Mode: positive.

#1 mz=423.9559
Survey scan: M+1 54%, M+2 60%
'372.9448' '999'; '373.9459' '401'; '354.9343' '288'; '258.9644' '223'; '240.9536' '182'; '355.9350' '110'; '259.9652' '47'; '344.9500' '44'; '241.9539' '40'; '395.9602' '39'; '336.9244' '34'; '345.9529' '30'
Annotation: Reads as inorganic or metal-containing ion. RT = 0.7 min Collision energy 30.

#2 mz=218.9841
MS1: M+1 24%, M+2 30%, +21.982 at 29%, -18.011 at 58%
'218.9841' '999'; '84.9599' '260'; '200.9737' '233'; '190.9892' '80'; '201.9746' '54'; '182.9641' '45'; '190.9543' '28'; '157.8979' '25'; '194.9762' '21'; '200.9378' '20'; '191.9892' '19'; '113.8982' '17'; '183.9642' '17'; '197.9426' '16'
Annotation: Reads as inorganic or metal-containing ion. RT = 0.7 min Collision energy 30.

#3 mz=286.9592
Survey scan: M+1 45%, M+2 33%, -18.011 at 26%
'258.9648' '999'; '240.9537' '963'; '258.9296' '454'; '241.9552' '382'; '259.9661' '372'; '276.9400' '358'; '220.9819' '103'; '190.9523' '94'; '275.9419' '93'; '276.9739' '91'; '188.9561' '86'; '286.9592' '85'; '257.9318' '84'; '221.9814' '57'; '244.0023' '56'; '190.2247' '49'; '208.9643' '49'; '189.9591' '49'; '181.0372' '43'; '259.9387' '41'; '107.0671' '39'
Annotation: Reads as inorganic or metal-containing ion. RT = 0.7 min Collision energy 30.

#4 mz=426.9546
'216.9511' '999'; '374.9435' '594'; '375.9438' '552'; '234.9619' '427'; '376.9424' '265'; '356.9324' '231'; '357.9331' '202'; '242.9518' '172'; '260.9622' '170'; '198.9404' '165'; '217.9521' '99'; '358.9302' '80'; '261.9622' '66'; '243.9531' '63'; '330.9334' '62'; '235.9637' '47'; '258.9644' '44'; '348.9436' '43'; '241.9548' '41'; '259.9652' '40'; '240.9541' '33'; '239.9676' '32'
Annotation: Reads as inorganic or metal-containing ion. RT = 0.7 min Collision energy 30.

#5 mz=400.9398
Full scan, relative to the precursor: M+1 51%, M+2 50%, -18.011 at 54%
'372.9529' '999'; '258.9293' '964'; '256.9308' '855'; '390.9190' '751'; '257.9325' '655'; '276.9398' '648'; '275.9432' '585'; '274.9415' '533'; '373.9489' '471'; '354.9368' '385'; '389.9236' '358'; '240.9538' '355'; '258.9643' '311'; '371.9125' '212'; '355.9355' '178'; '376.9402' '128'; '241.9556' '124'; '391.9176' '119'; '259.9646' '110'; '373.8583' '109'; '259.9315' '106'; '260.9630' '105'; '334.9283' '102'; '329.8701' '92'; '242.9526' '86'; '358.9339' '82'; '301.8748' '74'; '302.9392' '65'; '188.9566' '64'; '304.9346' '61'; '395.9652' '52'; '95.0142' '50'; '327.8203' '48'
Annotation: Reads as inorganic or metal-containing ion. RT = 0.7 min Collision energy 30.

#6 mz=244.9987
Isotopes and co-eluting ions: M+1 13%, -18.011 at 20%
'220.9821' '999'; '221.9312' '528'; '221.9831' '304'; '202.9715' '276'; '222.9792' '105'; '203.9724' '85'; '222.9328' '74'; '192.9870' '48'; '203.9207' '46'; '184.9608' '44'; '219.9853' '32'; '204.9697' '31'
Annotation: Reads as inorganic or metal-containing ion. RT = 0.7 min Collision energy 30.

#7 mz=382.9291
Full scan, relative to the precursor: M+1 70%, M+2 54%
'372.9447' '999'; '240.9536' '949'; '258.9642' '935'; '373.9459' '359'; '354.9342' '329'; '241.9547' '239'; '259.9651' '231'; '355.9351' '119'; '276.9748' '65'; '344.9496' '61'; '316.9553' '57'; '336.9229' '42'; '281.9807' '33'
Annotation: Reads as inorganic or metal-containing ion. RT = 0.7 min Collision energy 30.

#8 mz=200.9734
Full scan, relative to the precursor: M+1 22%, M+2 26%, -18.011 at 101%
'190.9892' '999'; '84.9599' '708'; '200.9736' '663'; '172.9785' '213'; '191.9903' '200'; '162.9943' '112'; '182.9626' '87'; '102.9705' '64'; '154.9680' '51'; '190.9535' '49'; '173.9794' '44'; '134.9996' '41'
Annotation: Probably not a sample metabolite as such: calcium adduct ion, CaC8H3NO3+. RT = 0.7 min Collision energy 30.

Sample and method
Acquired on: Thermo Orbitrap Exploris 120
Sample metadata: group: thermophile; method: positive ion mode; treatment: thermophilic isolate inoculated, 55 C for 48 hours; strain: isolate DR1; material: sterilized milk culture; chromatography: Reversed phase; ACQUITY UPLC HSS T3 (150 x 2.1mm,1.8um)
Dataset: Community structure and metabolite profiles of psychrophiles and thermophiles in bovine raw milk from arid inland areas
